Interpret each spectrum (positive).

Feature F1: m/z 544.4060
57.0702 <24> = C4H9+
59.0494 <55> = C3H7O+
89.0597 <100> = C4H9O2+
101.0961 <47> = C6H13O+
103.0754 <26> = C5H11O2+
131.1067 <16> = C7H15O2+
145.1223 <51> = C8H17O2+
159.1379 <36> = C9H19O2+
189.1485 <18> = C10H21O3+
203.1643 <25> = C11H23O3+
Annotation: Tentatively CCCCOCCOCCOCCOCCOCCOCCOCCOCCOCCOCCCC (C26H54O10, [M+NH4]+). A better scan would help confirm this. RT 5.7 min.
Chance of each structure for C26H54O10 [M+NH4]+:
CCCCOCCOCCOCCOCCOCCOCCOCCOCCOCCOCCCC 0.51
other 0.49

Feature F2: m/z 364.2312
57.0338 <8> = C3H5O+
69.0699 <8> = C5H9+
117.0546 <39> = C5H9O3+
135.1169 <17> = C10H15+
153.1273 <15> = C10H17O+
159.0652 <100> = C7H11O4+
160.0688 <9>
171.1383 <9> = C10H19O2+ loss of C7H15NO5
287.1851 <62> = C15H27O5+ loss of C2H7NO2
288.1880 <11>
Annotation: Tentative composition C17H34NO7+. This ion alone may not settle the call. RT 5.7 min.

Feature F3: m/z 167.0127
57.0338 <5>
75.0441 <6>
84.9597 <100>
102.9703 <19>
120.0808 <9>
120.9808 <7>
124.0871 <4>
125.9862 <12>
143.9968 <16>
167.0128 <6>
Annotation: Reads as inorganic or metal-containing ion. RT 5.7 min.

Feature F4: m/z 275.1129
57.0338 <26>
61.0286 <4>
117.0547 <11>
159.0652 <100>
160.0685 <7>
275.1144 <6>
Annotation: Ranked ion formulas (unconfirmed): C12H19O7+ (77% of fragment height). Top candidate: [M+H]+ of C12H18O7. Assuming C12H19O7+: assigned ions: 159.0652 C7H11O4+, 117.0547 C5H9O3+, 57.0338 C3H5O+. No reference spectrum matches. RT 5.7 min.

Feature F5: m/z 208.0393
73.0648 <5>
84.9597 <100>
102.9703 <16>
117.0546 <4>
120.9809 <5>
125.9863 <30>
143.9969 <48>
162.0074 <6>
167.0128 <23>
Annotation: Probably not a sample metabolite as such: calcium adduct ion, CaC7H10N3O2+. RT 5.7 min.

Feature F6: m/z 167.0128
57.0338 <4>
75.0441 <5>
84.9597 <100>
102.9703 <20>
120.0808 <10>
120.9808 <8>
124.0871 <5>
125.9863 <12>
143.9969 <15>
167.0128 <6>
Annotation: Reads as inorganic or metal-containing ion. RT 5.8 min.

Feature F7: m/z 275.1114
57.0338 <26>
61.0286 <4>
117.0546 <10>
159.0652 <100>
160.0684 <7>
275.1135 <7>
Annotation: By mass alone: 159.0652 C7H11O4+, 117.0546 C5H9O3+, 57.0338 C3H5O+. Ranked ion formulas (unconfirmed): C12H19O7+ (82% of fragment height). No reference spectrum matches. RT 5.9 min.

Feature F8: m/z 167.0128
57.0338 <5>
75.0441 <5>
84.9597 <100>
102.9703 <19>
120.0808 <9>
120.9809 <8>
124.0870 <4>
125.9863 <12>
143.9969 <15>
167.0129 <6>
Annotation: Reads as inorganic or metal-containing ion. RT 5.9 min.

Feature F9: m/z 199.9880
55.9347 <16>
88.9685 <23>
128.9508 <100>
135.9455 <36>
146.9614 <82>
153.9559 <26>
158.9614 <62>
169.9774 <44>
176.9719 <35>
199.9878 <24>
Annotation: Probably not a sample metabolite as such: iron adduct ion, FeC5H8N2O3+. RT 5.9 min.

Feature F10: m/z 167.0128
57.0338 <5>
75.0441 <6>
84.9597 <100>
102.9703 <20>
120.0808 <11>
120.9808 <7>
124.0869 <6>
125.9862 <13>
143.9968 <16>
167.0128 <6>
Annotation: Reads as inorganic or metal-containing ion. RT 6.0 min.

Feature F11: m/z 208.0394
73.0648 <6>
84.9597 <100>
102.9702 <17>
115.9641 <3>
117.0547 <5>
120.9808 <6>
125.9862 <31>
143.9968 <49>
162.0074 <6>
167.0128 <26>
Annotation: Probably not a sample metabolite as such: calcium adduct ion, CaC7H10N3O2+. RT 6.0 min.

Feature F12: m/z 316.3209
57.0702 <4> = C4H9+
71.0856 <3> = C5H11+
88.0757 <8> = C4H10NO+
106.0863 <20> = C4H12NO2+
133.0649 <9>
135.1169 <4> = C10H15+ loss of C9H27NO2
153.1274 <3> = C10H17O+ loss of C9H25NO
217.1436 <3>
255.0843 <3>
316.3209 <100> = C19H42NO2+ (precursor)
Annotation: Tentative composition C19H42NO2+. RT 6.0 min.
Chance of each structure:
Methyl stearate, CCCCCCCCCCCCCCCCCC(=O)OC as [M+NH4]+ 0.30
FA 19:0, CCCCCCCCCCCCCCCCCCC(=O)O as [M+NH4]+ 0.17
2-[2-hydroxyethyl(pentadecyl)amino]ethanol, CCCCCCCCCCCCCCCN(CCO)CCO as [M+H]+ 0.09
other 0.44

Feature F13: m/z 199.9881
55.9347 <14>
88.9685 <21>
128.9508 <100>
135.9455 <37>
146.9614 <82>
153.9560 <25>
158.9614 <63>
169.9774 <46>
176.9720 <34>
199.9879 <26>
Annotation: Probably not a sample metabolite as such: iron adduct ion, FeC5H8N2O3+. RT 6.0 min.

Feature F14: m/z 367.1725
81.0699 <2> = C6H9+
159.0652 <2> = C7H11O4+
181.0469 <1> = C7H10NaO4+ loss of C10H18O3
187.1331 <2> = C10H19O3+ loss of C7H9NaO4
209.1148 <21> = C10H18NaO3+ loss of C7H10O4
210.1182 <2>
285.1697 <6> = C15H25O5+ loss of C2H3NaO2
307.1515 <29> = C15H24NaO5+ loss of C2H4O2
308.1550 <5>
367.1724 <100> = C17H28NaO7+ (precursor)
Annotation: Tentative composition C17H28NaO7+. RT 6.1 min.

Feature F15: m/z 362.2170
67.0544 <8> = C5H7+
81.0699 <17> = C6H9+
85.0648 <8> = C5H9O+
123.1168 <7> = C9H15+
133.1012 <7> = C10H13+
159.0652 <100> = C7H11O4+
160.0685 <7>
187.1329 <13> = C10H19O3+ loss of C7H13NO4
285.1697 <83> = C15H25O5+ loss of C2H7NO2
286.1732 <14>
Annotation: Tentative composition C17H32NO7+. RT 6.1 min.

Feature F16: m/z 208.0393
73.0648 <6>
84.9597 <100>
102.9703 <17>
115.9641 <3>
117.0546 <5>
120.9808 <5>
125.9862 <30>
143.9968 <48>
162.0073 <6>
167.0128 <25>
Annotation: Probably not a sample metabolite as such: calcium adduct ion, CaC7H10N3O2+. RT 6.1 min.

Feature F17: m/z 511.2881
104.1070 <3>
184.0734 <5> = C9H12O4+•
335.2192 <4> = C18H32NaO4+ loss of C7H12O5
353.2295 <3> = C18H34NaO5+ loss of C7H10O4
395.2027 <3> = C19H32NaO7+ loss of C6H12O2
395.2414 <2>
407.2400 <7> = C21H36NaO6+ loss of C4H8O3
451.2665 <24> = C23H40NaO7+ loss of C2H4O2
452.2698 <5>
511.2877 <100> = C25H44NaO9+ (precursor)
Annotation: Likely formula C25H44O9 ([M+Na]+, ion C25H44NaO9+). A better scan would help confirm this. RT 6.1 min.

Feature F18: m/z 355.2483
67.0544 <23> = C5H7+
69.0700 <17> = C5H9+
81.0699 <33> = C6H9+
95.0856 <35> = C7H11+
109.1013 <24> = C8H13+
121.1011 <19> = C9H13+
123.1169 <17> = C9H15+
259.2060 <21> = C18H27O+ loss of C2H8O4
277.2164 <100> = C18H29O2+ loss of C2H6O3
295.2270 <40> = C18H31O3+ loss of C2H4O2
Annotation: Likely formula C20H34O5 ([M+H]+, ion C20H35O5+). RT 6.2 min.

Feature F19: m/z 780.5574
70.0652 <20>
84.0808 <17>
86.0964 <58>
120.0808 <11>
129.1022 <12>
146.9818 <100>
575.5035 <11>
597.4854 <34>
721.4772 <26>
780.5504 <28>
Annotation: By mass alone: 129.1022 C6H13N2O+, 120.0808 C8H10N+, 86.0964 C5H12N+, 84.0808 C5H10N+, 70.0652 C4H8N+. Commonly read as 84.0808 (lysine or pipecolate immonium), 70.0652 (proline immonium), though other structures fit. No confident formula. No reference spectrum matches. RT 6.2 min.

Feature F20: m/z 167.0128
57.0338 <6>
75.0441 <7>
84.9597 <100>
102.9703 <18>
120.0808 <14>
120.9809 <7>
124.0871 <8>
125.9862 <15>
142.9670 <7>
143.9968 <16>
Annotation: Reads as inorganic or metal-containing ion. RT 6.2 min.

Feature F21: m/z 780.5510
70.0652 <11> = C4H8N+
81.0699 <9> = C6H9+
84.0808 <10> = C5H10N+
86.0964 <52> = C5H12N+
146.9818 <100> = C2H5NaO4P+
575.5034 <11>
597.4854 <32>
598.4891 <10>
721.4773 <23> = C39H71NaO8P+ loss of C3H9N
780.5504 <28> = C42H80NNaO8P+ (precursor)
Annotation: Likely formula C42H80NO8P ([M+Na]+, ion C42H80NNaO8P+). Likely class: Glycerophospholipids. RT 6.3 min.

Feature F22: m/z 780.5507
81.0699 <9> = C6H9+
86.0964 <48> = C5H12N+
95.0855 <9> = C7H11+
146.9817 <100> = C2H5NaO4P+
575.5031 <11>
597.4854 <33>
598.4884 <11>
721.4771 <25> = C39H71NaO8P+ loss of C3H9N
722.4800 <9>
780.5503 <30> = C42H80NNaO8P+ (precursor)
Annotation: Likely formula C42H80NO8P ([M+Na]+, ion C42H80NNaO8P+). Likely class: Glycerophospholipids. RT 6.4 min.

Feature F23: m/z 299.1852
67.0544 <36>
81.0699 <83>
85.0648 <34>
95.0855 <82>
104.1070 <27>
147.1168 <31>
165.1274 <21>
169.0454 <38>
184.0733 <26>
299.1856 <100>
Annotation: By mass alone: 165.1274 C11H17O+, 147.1168 C11H15+, 104.1070 C5H14NO+, 95.0855 C7H11+, 85.0648 C5H9O+, 81.0699 C6H9+, 67.0544 C5H7+. Commonly read as 104.1070 (choline), though other structures fit. No confident formula. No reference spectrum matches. RT 6.4 min.

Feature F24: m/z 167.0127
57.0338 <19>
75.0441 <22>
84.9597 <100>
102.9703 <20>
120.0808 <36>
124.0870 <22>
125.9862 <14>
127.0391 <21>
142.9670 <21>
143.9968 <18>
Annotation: Reads as inorganic or metal-containing ion. A better scan would help confirm this. RT 6.4 min.

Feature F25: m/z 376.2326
57.0338 <6> = C3H5O+
81.0699 <15> = C6H9+
85.0648 <10> = C5H9O+
95.0855 <13> = C7H11+
147.1169 <10> = C11H15+
159.0652 <100> = C7H11O4+
160.0686 <6>
165.1274 <7> = C11H17O+
299.1853 <77> = C16H27O5+ loss of C2H7NO2
300.1888 <13>
Annotation: Tentative composition C18H34NO7+. RT 6.4 min.

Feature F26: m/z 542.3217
86.0964 <16> = C5H12N+
104.1070 <100> = C5H14NO+
105.1103 <4>
146.9817 <19> = C2H5NaO4P+
337.2736 <5> = C21H37O3+
483.2482 <51> = C23H41NaO7P+ loss of C3H9N
484.2514 <11>
542.3220 <22> = C26H50NNaO7P+ (precursor)
Annotation: Likely formula C26H50NO7P ([M+Na]+, ion C26H50NNaO7P+). Likely class: Glycerophospholipids. RT 6.4 min.

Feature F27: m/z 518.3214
57.0702 <9> = C4H9+
71.0856 <8> = C5H11+
85.1012 <6> = C6H13+
86.0964 <34> = C5H12N+
146.9818 <100> = C2H5NaO4P+
313.2737 <42> = C19H37O3+
314.2773 <7>
459.2483 <53> = C21H41NaO7P+ loss of C3H9N
460.2519 <10>
518.3221 <39> = C24H50NNaO7P+ (precursor)
Annotation: Probably LPC 16:0, C24H50NO7P, as [M+Na]+. RT 6.5 min.

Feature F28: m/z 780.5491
81.0699 <9> = C6H9+
86.0964 <49> = C5H12N+
95.0856 <9> = C7H11+
146.9818 <100> = C2H5NaO4P+
575.5034 <10>
597.4854 <32>
598.4886 <10>
721.4774 <24> = C39H71NaO8P+ loss of C3H9N
722.4803 <8>
780.5507 <27> = C42H80NNaO8P+ (precursor)
Annotation: Likely formula C42H80NO8P ([M+Na]+, ion C42H80NNaO8P+). Likely class: Glycerophospholipids. RT 6.5 min.

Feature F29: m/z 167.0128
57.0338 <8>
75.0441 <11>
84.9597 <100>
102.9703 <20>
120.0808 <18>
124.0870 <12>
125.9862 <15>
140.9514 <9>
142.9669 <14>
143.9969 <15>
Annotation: Reads as inorganic or metal-containing ion. RT 6.5 min.

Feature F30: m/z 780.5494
81.0699 <9> = C6H9+
86.0964 <47> = C5H12N+
95.0855 <9> = C7H11+
146.9817 <100> = C2H5NaO4P+
575.5031 <11>
597.4852 <33>
598.4882 <11>
721.4771 <24> = C39H71NaO8P+ loss of C3H9N
722.4802 <8>
780.5499 <30> = C42H80NNaO8P+ (precursor)
Annotation: Likely formula C42H80NO8P ([M+Na]+, ion C42H80NNaO8P+). Likely class: Glycerophospholipids. RT 6.6 min.

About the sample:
Organism: Baboon
Acquired on: Q Exactive
Preparation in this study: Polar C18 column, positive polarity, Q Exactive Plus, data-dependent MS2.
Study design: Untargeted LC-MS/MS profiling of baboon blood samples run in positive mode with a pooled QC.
Material: blood
Method: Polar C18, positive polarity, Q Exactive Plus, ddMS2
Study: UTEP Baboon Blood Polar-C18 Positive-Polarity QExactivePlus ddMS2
